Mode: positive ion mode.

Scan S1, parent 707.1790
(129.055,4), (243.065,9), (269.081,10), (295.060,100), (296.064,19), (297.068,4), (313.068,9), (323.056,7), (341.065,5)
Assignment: Best ion formula, uncertain: C32H35O18+. Class: Aryltetralin lignans. Estimated probability 0.85. It comes off at 0.8 min.
Annotated peaks: 243.065 C14H11O4+; 269.081 C16H13O4+; 295.060 C17H11O5+; 313.068 C17H13O6+; 323.056 C18H11O6+; 341.065 C18H13O7+

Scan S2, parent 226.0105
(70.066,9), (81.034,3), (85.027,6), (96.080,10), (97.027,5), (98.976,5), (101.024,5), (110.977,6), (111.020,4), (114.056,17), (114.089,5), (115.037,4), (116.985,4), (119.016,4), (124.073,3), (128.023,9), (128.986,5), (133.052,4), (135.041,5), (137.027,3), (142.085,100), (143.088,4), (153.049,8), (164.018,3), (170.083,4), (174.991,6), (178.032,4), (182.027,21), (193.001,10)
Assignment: By mass alone: 114.056 C5H8NO2+, 70.066 C4H8N+. It comes off at 0.4 min.

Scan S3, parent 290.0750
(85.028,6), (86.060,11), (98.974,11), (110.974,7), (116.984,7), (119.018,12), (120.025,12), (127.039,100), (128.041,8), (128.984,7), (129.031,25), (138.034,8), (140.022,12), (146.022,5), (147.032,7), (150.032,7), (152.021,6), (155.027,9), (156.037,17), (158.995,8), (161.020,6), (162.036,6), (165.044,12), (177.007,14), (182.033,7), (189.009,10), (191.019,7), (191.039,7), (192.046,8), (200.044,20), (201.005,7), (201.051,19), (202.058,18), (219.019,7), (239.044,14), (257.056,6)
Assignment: By mass alone: 86.060 C4H8NO+, 85.028 C4H5O2+. It comes off at 0.5 min.

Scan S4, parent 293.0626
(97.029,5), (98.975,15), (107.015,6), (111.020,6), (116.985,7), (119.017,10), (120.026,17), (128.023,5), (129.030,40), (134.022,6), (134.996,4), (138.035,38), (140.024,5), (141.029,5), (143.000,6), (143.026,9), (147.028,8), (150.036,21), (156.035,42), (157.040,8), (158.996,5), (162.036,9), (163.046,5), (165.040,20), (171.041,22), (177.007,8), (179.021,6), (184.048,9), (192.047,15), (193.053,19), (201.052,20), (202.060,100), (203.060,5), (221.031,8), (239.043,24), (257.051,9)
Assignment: Tentative formulas, best first: C10H17N2O4S2+, score 0.13. It comes off at 0.3 min.

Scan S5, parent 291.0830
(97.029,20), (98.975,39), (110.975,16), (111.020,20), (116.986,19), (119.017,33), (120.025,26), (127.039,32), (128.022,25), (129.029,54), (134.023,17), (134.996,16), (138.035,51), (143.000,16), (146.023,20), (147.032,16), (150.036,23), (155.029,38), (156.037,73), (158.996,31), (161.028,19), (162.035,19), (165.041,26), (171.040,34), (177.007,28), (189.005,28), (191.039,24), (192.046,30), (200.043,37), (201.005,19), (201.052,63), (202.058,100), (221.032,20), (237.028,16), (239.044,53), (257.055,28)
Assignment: Neutral losses: C6H10O5 to 129.029, C6H12O6 to 111.020. By mass alone: 97.029 C5H5O2+. It comes off at 0.4 min.

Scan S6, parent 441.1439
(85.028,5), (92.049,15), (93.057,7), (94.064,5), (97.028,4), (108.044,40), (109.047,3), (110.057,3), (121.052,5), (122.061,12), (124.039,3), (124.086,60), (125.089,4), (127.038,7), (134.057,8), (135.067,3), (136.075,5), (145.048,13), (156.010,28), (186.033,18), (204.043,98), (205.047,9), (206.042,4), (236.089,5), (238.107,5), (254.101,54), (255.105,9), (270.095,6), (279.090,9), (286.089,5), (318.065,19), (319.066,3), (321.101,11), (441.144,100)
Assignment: Likely Cc1cc(C)nc(NS(=O)(=O)c2ccc(NC3OC(CO)C(O)C(O)C3O)cc2)n1 (C18H24N4O7S, [M+H]+). Class: Benzene and substituted derivatives. Estimated probability 0.76. It comes off at 1.0 min.
Annotated peaks: 85.028 C4H5O2+; 92.049 C6H6N+; 94.064 C6H8N+; 108.044 C6H6NO+; 124.086 C6H10N3+; 127.038 C6H7O3+; 136.075 C8H10NO+; 145.048 C6H9O4+; 156.010 C6H6NO2S+; 238.107 C12H16NO4+; 254.101 C12H16NO5+; 279.090 C12H15N4O2S+; 318.065 C12H16NO7S+; 441.144 C18H25N4O7S+ (precursor)
Structure candidates for C18H24N4O7S [M+H]+, most likely first: Cc1cc(C)nc(NS(=O)(=O)c2ccc(NC3OC(CO)C(O)C(O)C3O)cc2)n1 (0.76); none of these (0.24)

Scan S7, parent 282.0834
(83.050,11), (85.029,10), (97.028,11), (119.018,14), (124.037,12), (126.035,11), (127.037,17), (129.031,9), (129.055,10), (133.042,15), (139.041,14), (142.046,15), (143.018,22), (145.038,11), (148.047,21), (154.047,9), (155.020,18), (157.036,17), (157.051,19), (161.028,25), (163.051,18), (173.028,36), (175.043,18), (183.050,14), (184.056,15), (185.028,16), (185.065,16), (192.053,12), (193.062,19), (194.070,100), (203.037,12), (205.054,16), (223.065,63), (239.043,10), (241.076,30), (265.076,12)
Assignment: By mass alone: 85.029 C4H5O2+, 83.050 C5H7O+. It comes off at 0.3 min.

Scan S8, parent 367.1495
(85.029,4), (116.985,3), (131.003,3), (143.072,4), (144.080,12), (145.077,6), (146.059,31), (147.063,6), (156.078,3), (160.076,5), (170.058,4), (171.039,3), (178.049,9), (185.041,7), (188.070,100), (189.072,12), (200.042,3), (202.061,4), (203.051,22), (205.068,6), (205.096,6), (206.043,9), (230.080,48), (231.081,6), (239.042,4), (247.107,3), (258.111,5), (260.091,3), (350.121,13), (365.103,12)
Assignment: Tentatively 1-beta-D-Glucopyranosyl-L-tryptophan, NC(Cc1cn(C2OC(CO)C(O)C(O)C2O)c2ccccc12)C(=O)O or a related isomer (C17H22N2O7, [M+H]+). Estimated probability 0.60. It comes off at 0.5 min.
Annotated peaks: 144.080 C10H10N+; 146.059 C9H8NO+; 160.076 C10H10NO+; 170.058 C11H8NO+; 178.049 C9H8NO3+; 185.041 C3H9N2O7+; 188.070 C11H10NO2+; 205.096 C11H13N2O2+; 206.043 C10H8NO4+; 230.080 C13H12NO3+; 258.111 C15H16NO3+; 350.121 C17H20NO7+ (NH3 lost)
Structure candidates for C17H22N2O7 [M+H]+, most likely first: Tryptophan 2-C-mannoside, NC(Cc1c(C2OC(CO)C(O)C(O)C2O)[nH]c2ccccc12)C(=O)O (0.29); 1-beta-D-Glucopyranosyl-L-tryptophan, NC(Cc1cn(C2OC(CO)C(O)C(O)C2O)c2ccccc12)C(=O)O (0.09); NC(Cc1c[nH]c2ccccc12)C(=O)OC1C(O)OC(CO)C(O)C1O (0.04); none of these (0.58)

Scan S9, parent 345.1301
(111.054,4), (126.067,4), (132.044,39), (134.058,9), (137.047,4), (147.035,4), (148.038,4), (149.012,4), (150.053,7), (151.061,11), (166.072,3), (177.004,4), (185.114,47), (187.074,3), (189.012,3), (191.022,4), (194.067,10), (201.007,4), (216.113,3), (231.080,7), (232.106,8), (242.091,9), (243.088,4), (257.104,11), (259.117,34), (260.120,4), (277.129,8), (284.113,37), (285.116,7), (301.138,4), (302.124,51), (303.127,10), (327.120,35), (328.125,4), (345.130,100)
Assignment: Neutral losses: H2O to 327.120, HNCO to 302.124. It comes off at 0.9 min.

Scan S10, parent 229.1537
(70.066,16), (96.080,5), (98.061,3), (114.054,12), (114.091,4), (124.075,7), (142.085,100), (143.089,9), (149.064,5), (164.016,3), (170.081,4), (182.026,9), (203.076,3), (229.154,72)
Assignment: Tentatively Tmap, CC(C(=O)N1CCCC1C(=O)[O-])[N+](C)(C)C (C11H21N2O3, [M]+). Estimated probability 0.64. It comes off at 0.4 min.
Annotated peaks: 70.066 C4H8N+; 96.080 C6H10N+; 114.054 C5H8NO2+; 114.091 C6H12NO+; 124.075 C7H10NO+; 142.085 C7H12NO2+ (C4H9NO lost); 170.081 C8H12NO3+ (C3H9N lost); 229.154 C11H21N2O3+ (precursor)
Structure candidates for C11H20N2O3 [M]+, most likely first: Tmap, CC(C(=O)N1CCCC1C(=O)[O-])[N+](C)(C)C (0.64); none of these (0.36)

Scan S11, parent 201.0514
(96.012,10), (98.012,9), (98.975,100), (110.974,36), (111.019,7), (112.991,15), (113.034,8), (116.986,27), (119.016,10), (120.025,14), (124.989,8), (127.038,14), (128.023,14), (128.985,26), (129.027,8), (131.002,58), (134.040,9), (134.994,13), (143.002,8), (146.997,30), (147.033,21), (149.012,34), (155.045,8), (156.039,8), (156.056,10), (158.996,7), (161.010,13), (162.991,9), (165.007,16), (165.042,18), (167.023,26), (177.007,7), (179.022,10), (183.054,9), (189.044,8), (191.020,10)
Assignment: Likely calcium adduct ion: CaC4H14N2O3Na+. Estimated probability 0.64. It comes off at 0.4 min.

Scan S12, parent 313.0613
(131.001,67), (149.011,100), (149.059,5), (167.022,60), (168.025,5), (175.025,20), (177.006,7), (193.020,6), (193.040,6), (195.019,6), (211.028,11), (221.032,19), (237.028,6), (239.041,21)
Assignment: Tentative formulas, best first: C11H13N4O5S+, score 0.16. It comes off at 0.9 min.

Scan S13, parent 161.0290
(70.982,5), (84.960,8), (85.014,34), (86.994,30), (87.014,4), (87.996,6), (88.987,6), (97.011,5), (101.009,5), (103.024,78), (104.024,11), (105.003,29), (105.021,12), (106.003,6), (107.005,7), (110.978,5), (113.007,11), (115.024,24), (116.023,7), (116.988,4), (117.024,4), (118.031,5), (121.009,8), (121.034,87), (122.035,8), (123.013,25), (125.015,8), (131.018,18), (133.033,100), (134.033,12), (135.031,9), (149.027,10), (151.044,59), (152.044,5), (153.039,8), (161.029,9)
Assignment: Likely magnesium adduct ion: MgC4H9O5+. Estimated probability 0.82. It comes off at 0.2 min.

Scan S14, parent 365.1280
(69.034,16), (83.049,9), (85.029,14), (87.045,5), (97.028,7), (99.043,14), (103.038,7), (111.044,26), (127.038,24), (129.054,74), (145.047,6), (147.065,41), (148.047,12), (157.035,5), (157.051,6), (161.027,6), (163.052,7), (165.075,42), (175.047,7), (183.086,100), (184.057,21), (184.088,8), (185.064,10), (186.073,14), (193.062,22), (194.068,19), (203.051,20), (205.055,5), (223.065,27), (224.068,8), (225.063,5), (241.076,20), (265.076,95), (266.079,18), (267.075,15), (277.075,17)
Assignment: By mass alone: 103.038 C4H7O3+, 87.045 C4H7O2+, 85.029 C4H5O2+, 69.034 C4H5O+. It comes off at 0.3 min.

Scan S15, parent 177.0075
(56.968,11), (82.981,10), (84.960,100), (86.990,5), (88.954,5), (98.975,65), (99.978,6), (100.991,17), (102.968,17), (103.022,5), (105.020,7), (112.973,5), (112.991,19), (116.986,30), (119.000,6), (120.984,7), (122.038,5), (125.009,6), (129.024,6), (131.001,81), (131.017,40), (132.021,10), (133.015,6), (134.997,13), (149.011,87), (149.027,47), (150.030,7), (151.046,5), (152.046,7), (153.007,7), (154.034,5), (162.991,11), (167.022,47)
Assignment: Likely calcium adduct ion: CaC4H9O5+. Estimated probability 0.78. It comes off at 0.2 min.

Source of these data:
Sample origin: Malus domestica
Instrument: maXis
Run details: extract: ethanol-water (9:1); material: apple cider; strain: Fuji; method: maXis Impact HD, C18, positive
Keywords: apple cider
MassIVE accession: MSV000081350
